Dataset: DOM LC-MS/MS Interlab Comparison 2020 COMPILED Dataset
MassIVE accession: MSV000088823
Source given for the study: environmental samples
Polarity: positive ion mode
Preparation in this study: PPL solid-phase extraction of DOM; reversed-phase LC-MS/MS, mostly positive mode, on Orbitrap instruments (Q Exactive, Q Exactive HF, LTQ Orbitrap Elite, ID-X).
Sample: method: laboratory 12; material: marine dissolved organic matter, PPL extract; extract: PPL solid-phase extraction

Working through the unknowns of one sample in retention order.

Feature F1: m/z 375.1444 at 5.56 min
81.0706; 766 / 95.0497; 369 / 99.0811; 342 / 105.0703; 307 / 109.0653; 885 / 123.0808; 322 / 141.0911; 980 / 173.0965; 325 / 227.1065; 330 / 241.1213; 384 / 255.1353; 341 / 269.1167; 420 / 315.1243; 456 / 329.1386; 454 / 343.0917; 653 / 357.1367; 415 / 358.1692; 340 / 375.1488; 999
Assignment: Mass differences fit CH2O2 to 329.1386, C2H4O2 to 315.1243. Ion C20H23O7+, likely [M+H]+ of C20H22O7; structure open. Confidence 0.88.

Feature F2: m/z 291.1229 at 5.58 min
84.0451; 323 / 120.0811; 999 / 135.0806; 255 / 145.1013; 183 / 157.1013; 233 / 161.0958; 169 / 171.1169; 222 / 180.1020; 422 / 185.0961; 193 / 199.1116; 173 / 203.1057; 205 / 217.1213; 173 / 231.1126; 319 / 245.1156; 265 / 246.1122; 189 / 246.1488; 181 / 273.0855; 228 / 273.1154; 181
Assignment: Low-mass fragments fit 171.1169 C13H15+, 157.1013 C12H13+, 145.1013 C11H13+, 135.0806 C9H11O+, 120.0811 C8H10N+, 84.0451 C4H6NO+. Often a marker: 120.0811 (phenylalanine immonium), 84.0451 (glutamate or glutamine fragment); isomers are possible.

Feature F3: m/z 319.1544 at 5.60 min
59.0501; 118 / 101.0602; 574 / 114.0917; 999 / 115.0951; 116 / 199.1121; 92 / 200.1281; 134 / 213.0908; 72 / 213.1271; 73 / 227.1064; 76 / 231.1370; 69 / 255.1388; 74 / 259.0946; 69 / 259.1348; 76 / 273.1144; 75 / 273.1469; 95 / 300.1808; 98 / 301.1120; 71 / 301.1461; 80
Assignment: Composition C18H23O5+; not identified further. A better scan would help confirm this.

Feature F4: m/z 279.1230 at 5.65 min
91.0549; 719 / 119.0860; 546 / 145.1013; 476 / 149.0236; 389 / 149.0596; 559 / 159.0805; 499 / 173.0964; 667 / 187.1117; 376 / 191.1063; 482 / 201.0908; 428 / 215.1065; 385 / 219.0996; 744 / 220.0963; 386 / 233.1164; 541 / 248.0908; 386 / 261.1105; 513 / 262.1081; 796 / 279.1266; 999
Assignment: Mass differences fit CH2O2 + H2O to 215.1065. Ion C15H19O5+, likely [M+H]+ of C15H18O5; structure open. Confidence 0.90.

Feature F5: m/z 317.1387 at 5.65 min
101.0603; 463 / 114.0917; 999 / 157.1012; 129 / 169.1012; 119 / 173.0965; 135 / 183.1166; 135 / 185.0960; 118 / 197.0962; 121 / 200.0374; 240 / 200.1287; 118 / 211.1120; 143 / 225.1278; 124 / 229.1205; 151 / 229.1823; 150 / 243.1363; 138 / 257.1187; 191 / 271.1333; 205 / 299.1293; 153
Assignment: Mass differences fit H2O to 299.1293, CH2O2 to 271.1333, C2H4O2 to 257.1187, C5H8O4 to 185.0960. Composition C18H21O5+; not identified further. Confidence 0.99.

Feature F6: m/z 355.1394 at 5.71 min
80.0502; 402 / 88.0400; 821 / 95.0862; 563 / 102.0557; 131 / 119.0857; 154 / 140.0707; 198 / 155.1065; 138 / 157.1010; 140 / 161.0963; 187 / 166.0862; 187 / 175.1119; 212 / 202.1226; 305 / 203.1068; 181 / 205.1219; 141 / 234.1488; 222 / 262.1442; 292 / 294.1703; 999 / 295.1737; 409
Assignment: Composition C17H23O8+; not identified further. A better scan would help confirm this. Much of the strong signal is not assigned to this ion.

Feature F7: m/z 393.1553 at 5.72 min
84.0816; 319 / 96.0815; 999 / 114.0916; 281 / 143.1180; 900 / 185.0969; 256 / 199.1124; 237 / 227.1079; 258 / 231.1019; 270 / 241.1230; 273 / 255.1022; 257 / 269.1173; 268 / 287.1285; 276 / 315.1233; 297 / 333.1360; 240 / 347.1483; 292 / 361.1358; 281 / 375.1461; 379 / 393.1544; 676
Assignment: Mass differences fit H2O to 375.1461, C2H4O2 to 333.1360, C6H10O5 to 231.1019. Low-mass fragments fit 143.1180 C7H15N2O+, 114.0916 C6H12NO+, 96.0815 C6H10N+, 84.0816 C5H10N+. Often a marker: 84.0816 (lysine or pipecolate immonium); isomers are possible. Ranked ion formulas (unconfirmed): C21H21N4O4+, score 0.25.

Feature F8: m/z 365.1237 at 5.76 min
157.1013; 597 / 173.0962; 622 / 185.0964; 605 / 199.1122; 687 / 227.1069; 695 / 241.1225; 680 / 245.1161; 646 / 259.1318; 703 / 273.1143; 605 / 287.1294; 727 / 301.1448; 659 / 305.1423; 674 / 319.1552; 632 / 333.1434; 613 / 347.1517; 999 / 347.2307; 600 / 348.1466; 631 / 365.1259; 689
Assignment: Likely calcium adduct ion: CaC13H24N3O5Na+. Confidence 0.63.

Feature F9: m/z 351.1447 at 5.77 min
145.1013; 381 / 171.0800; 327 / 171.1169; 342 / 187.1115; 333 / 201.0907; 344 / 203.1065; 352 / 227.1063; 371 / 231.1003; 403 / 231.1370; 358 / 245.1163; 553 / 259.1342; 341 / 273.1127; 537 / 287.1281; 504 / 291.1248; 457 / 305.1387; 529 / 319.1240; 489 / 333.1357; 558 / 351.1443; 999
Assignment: Mass differences fit H2O to 333.1357, C2H4O2 to 291.1248. Ion C18H23O7+, likely [M+H]+ of C18H22O7; structure open. Confidence 0.86.

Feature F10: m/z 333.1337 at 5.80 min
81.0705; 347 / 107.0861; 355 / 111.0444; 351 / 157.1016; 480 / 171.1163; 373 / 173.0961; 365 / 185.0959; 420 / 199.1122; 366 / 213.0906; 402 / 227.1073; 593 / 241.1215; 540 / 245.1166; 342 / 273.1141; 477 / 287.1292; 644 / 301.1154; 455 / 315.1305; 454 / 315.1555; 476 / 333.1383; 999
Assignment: Mass differences fit CH2O2 to 287.1292, C2H4O2 to 273.1141, C6H8O6 to 157.1016. Ion C18H21O6+, likely [M+H]+ of C18H20O6; structure open. Confidence 0.84.

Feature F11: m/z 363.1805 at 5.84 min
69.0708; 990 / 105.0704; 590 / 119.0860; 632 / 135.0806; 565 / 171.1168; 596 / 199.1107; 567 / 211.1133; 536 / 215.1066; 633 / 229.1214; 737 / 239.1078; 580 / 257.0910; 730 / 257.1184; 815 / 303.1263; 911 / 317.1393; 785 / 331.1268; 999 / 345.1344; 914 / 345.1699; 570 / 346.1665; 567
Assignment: Mass differences fit H2O to 345.1699, C2H6O to 317.1393. Ion C20H27O6+, likely [M+H]+ of C20H26O6; structure open. Confidence 0.94.

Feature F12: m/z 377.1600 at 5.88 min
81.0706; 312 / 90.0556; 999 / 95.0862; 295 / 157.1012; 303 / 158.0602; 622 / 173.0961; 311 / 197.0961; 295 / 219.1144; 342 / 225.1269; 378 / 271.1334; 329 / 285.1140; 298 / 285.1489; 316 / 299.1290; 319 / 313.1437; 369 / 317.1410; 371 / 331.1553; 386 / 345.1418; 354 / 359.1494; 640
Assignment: Mass differences fit H2O to 359.1494, CH2O2 to 331.1553, CH2O2 + H2O to 313.1437, C6H12O6 to 197.0961. Low-mass fragments fit 158.0602 C10H8NO+, 157.1012 C12H13+, 95.0862 C7H11+, 90.0556 C3H8NO2+, 81.0706 C6H9+.

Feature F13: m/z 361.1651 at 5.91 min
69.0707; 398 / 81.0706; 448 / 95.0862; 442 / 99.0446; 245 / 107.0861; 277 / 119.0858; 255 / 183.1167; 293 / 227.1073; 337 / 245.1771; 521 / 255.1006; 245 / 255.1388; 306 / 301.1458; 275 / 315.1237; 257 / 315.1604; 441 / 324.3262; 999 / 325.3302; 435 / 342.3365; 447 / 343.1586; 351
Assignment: Mass differences fit CH2O2 to 315.1604, C2H6O to 315.1237, C2H4O2 to 301.1458. Ion C20H25O6+, likely [M+H]+ of C20H24O6; structure open. Confidence 0.81.
Ranked candidates for C20H24O6 [M+H]+: Triptolide, CC(C)C12OC1C1OC13C1(C)CCC4=C(COC4=O)C1CC1OC13C2O: 0.06 | CC(C)C12OC1C13OC1CC1C4=C(CCC1(C)C31OC1C2O)C(=O)OC4: 0.05 | other: 0.89

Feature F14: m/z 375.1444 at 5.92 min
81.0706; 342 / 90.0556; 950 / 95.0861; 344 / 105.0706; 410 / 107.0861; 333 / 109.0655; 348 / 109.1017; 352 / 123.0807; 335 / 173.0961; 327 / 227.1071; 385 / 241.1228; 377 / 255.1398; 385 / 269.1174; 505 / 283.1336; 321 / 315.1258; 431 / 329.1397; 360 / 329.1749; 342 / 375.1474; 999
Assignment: Mass differences fit CH2O2 to 329.1397. Ion C20H23O7+, likely [M+H]+ of C20H22O7; structure open. Confidence 0.70.

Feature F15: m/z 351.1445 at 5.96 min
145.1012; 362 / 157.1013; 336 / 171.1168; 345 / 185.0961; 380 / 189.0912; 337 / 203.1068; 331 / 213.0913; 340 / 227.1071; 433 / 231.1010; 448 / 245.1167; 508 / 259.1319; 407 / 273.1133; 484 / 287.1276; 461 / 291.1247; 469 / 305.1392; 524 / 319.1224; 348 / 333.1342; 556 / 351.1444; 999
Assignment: Mass differences fit H2O to 333.1342, CH2O2 to 305.1392, C2H4O2 to 291.1247, C6H10O5 to 189.0912. Ion C18H23O7+, likely [M+H]+ of C18H22O7; structure open. Confidence 0.86.

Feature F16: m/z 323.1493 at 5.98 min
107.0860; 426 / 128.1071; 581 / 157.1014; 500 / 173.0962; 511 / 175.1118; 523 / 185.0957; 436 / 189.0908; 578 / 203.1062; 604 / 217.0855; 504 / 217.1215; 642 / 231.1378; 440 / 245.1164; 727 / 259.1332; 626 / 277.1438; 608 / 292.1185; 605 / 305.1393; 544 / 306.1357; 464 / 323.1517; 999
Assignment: Mass differences fit H2O to 305.1393, CH2O2 to 277.1438, CH2O2 + H2O to 259.1332. Ion C17H23O6+, likely [M+H]+ of C17H22O6; structure open. Confidence 0.91.

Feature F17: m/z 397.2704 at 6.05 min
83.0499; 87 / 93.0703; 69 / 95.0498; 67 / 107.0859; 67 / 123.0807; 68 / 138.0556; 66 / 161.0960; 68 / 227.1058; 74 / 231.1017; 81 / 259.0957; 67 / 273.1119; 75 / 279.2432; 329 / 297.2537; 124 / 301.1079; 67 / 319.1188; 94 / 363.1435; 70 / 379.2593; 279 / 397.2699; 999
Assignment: Best ion formula, uncertain: C21H37N2O5+. A better scan would help confirm this. Confidence 0.78.

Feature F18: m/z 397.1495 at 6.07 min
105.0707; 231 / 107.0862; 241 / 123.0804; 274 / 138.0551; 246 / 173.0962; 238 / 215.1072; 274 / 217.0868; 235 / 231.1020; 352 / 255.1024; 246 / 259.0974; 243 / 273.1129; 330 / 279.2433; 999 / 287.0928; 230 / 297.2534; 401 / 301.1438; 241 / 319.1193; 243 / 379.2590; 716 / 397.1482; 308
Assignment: Mass differences fit C6H12O6 to 217.0868. Ion C19H25O9+, likely [M+H]+ of C19H24O9; structure open. Confidence 0.90.

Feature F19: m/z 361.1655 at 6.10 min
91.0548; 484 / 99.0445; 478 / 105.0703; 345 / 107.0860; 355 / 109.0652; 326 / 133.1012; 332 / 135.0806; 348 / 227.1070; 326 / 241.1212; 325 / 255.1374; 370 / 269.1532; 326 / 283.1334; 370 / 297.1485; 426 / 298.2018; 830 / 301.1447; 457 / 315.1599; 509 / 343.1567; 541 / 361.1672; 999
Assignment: Mass differences fit H2O to 343.1567, CH2O2 to 315.1599, C2H4O2 to 301.1447. Composition C20H25O6+; not identified further. Confidence 1.00.

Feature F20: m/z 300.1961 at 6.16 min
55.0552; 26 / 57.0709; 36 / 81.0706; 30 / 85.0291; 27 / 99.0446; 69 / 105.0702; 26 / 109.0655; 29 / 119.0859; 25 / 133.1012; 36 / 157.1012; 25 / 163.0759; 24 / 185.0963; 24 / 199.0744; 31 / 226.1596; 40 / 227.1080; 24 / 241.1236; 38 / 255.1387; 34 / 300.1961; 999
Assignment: Mass differences fit C2H7N to 255.1387, C3H9N to 241.1236. Best ion formula, uncertain: C19H26NO2+. Confidence 0.69.

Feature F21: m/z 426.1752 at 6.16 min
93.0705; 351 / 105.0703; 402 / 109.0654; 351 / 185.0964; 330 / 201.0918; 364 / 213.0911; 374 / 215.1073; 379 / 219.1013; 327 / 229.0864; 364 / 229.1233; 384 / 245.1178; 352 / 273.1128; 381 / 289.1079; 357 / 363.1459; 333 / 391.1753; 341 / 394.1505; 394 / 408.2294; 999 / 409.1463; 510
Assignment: Mass differences fit CH4O to 394.1505. Best ion formula, uncertain: C20H28NO9+. This ion alone may not settle the call. Confidence 0.52.

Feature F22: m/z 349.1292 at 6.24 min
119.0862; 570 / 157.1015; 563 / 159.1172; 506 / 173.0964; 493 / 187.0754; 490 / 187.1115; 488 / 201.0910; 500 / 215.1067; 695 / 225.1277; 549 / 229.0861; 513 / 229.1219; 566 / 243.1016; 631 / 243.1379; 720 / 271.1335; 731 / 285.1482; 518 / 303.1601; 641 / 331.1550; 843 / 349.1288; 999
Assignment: Mass differences fit C6H8O6 to 173.0964. Best ion formula, uncertain: C18H21O7+. Confidence 0.75.

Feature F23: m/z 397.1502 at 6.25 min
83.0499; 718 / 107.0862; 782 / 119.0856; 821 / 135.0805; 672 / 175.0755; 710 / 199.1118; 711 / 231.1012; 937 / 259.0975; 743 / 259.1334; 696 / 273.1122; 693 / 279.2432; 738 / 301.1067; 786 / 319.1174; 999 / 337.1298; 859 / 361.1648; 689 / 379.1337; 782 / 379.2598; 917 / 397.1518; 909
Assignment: Mass differences fit C2H4O2 to 337.1298. Ion C19H25O9+, likely [M+H]+ of C19H24O9; structure open. A better scan would help confirm this. Confidence 0.82.

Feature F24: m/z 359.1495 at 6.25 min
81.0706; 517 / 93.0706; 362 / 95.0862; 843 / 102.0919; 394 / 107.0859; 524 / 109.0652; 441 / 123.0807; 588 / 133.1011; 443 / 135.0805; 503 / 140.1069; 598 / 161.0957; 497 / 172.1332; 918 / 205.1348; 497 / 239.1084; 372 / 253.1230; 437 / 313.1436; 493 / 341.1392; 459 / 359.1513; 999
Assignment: Mass differences fit H2O to 341.1392. Ion C20H23O6+, likely [M+H]+ of C20H22O6; structure open. Confidence 0.78.

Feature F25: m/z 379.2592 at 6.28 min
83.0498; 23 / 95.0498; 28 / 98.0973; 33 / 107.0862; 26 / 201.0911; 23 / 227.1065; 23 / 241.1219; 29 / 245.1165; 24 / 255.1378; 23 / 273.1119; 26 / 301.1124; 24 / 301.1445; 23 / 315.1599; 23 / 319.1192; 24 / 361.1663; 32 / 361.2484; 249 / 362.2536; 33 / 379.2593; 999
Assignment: Mass differences fit H2O to 361.2484. Best ion formula, uncertain: C21H35N2O4+. A better scan would help confirm this. Confidence 0.71.
